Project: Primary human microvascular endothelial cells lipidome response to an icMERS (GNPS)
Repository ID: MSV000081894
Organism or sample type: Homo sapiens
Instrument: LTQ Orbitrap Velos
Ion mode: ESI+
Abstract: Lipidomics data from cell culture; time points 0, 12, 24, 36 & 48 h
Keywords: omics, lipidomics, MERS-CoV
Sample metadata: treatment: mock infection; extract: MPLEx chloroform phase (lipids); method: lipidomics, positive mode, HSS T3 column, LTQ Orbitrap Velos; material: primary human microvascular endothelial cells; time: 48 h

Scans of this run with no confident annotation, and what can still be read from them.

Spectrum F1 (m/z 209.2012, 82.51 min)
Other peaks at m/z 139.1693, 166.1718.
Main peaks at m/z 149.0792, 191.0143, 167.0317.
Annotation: Reads as siloxane background ion. This scan alone may not settle the call.

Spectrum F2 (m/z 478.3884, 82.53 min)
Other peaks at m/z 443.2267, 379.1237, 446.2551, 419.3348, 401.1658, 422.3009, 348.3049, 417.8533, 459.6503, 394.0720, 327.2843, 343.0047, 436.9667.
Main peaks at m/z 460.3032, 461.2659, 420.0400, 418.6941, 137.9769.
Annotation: Ion formula probably C29H52NO4+. This scan alone may not settle the call. Much of the strong signal is not assigned to this ion.

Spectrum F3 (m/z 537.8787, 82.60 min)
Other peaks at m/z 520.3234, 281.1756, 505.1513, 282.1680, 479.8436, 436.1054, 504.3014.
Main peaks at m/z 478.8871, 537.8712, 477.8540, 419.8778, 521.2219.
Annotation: Reads as inorganic or metal-containing ion. This scan alone may not settle the call.
